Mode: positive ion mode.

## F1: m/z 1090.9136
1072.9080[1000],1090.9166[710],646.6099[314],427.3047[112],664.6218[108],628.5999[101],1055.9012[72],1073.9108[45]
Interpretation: Mass differences fit H2O to 1072.9080. Peaks explained: 1072.9080 C66H122NO9+, 664.6218 C42H82NO4+, 646.6099 C42H80NO3+, 427.3047 C24H43O6+. [M+H]+ of C66H123NO10; a weak lead is CCCCCCC=CCCCCCCCCCC(=O)OC1C(OCC(NC(=O)C(O)CCCCCCCCCCCCCCC=CCCCCCCCC)C(O)C=CCCCCCCCCCCC)OC(CO)C(O)C1O or something close to it. Likely class: Sphingolipids. It comes off at 579 s.
Chance of each structure for C66H123NO10 [M+H]+: CCCCCCC=CCCCCCCCCCC(=O)OC1C(OCC(NC(=O)C(O)CCCCCCCCCCCCC=CCCCCCCCC)C(O)C=CCCCCCCCCCCCCC)OC(CO)C(O)C1O 0.30 | CCCCCCC=CCCCCCCCCCC(=O)OC1C(OCC(NC(=O)C(O)CCCCCCCCCCCCCCC=CCCCCCCCC)C(O)C=CCCCCCCCCCCC)OC(CO)C(O)C1O 0.05 | other 0.65

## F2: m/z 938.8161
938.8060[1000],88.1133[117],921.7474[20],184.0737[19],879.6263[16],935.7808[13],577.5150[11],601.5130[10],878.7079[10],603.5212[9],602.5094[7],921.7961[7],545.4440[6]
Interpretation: Composition C60H108NO6+; not identified further. A better scan would help confirm this. It comes off at 581 s.

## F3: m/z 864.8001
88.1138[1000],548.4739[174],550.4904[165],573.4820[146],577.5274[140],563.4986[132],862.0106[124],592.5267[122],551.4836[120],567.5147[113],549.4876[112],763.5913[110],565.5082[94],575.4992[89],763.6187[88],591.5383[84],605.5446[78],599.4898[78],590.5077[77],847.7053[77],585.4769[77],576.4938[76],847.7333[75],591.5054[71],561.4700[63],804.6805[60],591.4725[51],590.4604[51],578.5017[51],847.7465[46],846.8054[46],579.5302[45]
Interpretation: Main product ions: 592.5267 C37H70NO4+, 591.5383 C38H71O4+, 549.4876 C35H65O4+. Ion formula probably C54H106NO6+. It comes off at 605 s.

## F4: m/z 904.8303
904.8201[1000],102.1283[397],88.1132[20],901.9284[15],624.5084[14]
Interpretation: Ion formula probably C57H110NO6+. A better scan would help confirm this. It comes off at 606 s.

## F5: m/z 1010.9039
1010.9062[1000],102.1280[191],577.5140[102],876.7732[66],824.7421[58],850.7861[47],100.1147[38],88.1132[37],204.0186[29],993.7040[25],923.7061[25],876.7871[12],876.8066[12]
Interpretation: Ion formula probably C65H120NO6+. A better scan would help confirm this. It comes off at 630 s.

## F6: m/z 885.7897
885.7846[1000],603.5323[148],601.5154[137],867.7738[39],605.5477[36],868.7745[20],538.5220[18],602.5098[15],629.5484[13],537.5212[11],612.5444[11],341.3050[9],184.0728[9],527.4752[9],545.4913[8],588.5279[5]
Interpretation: Assigned ions: 603.5323 C39H71O4+, 601.5154 C39H69O4+. Ion formula probably C57H105O6+. It comes off at 638 s.

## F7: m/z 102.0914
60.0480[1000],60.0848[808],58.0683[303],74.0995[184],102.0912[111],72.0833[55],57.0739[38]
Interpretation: Ion formula probably C5H12NO+. Much of the strong signal is not assigned to this ion. It comes off at 656 s.

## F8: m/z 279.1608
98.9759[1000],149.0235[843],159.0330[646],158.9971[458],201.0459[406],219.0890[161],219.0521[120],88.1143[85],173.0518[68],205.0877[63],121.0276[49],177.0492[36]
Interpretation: Probably not a sample metabolite as such: calcium adduct ion, CaC10H27N2O4+. It comes off at 658 s.

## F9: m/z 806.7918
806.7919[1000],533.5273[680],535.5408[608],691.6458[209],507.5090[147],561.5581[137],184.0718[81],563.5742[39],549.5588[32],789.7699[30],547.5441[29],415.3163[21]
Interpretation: Main product ions: 563.5742 C38H75O2+, 561.5581 C38H73O2+, 533.5273 C36H69O2+. Ion formula probably C52H104NO4+. It comes off at 666 s.

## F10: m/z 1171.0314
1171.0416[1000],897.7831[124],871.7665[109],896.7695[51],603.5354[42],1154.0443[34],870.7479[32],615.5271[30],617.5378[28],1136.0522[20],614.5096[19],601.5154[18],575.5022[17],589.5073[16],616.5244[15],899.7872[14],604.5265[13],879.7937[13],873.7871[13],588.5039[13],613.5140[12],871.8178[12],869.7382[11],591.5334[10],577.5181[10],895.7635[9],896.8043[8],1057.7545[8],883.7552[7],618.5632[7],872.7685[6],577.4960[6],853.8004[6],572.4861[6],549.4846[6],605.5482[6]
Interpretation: Assigned ions: 896.7695 C57H102NO6+, 879.7937 C62H103O2+, 873.7871 C56H105O6+. Ion formula probably C77H136NO6+. It comes off at 676 s.

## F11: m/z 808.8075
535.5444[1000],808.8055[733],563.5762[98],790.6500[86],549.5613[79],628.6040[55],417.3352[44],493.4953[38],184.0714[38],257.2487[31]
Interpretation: Main product ions: 563.5762 C38H75O2+, 535.5444 C36H71O2+. Likely formula C52H102O4 ([M+NH4]+, ion C52H106NO4+). Likely class: Fatty Acyls. It comes off at 677 s.
Chance of each structure for C52H102O4 [M+NH4]+: 2-hexadecanoyloxyicosyl hexadecanoate, CCCCCCCCCCCCCCCCCCC(COC(=O)CCCCCCCCCCCCCCC)OC(=O)CCCCCCCCCCCCCCC 0.14 | CCCCCCCCCCCCCCCCCCOC(=O)CCCCCCCCCCC(CCCCCC)OC(=O)CCCCCCCCCCCCCCC (in silico) 0.03 | other 0.83

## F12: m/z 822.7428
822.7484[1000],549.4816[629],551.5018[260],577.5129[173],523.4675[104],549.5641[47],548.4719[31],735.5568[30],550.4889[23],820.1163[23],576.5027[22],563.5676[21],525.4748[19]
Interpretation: Ion formula probably C51H98NO6+. The selected precursor is its M+2 isotope peak. It comes off at 679 s.

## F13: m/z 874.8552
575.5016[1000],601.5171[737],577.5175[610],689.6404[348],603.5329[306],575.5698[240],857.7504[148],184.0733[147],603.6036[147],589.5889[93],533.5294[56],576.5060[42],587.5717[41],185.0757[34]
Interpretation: Ion formula probably C57H112NO4+. Another ion of the same compound would help confirm this. It comes off at 687 s.

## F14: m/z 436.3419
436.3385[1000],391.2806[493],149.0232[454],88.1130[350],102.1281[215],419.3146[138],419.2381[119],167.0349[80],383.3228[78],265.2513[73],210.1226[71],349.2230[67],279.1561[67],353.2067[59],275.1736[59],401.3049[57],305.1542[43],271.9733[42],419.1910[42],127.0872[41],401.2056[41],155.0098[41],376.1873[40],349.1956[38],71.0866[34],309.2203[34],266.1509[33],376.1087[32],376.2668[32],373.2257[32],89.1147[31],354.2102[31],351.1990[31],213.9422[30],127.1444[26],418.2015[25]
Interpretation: Mass differences fit NH3 to 419.3146, H2O + NH3 to 401.3049. Small ions: 127.0872 C6H11N2O+, 102.1281 C6H16N+, 88.1130 C5H14N+, 71.0866 C5H11+. Formula: undetermined. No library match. It comes off at 695 s.

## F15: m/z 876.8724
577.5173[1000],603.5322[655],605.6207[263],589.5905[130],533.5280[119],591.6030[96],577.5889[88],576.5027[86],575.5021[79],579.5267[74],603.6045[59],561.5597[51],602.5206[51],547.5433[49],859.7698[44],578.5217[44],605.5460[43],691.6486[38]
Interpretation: Ion formula probably C57H114NO4+. Another ion of the same compound would help confirm this. It comes off at 706 s.

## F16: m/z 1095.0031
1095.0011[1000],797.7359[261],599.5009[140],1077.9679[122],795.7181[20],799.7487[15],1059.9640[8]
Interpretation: Main product ions: 799.7487 C53H99O4+, 797.7359 C53H97O4+, 795.7181 C53H95O4+. Ion formula probably C71H132NO6+. It comes off at 717 s.

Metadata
Organism or sample type: Mus musculus
Health: control
Genotype: db/m
Enos background: +/+
Material: sciatic nerve
Dataset: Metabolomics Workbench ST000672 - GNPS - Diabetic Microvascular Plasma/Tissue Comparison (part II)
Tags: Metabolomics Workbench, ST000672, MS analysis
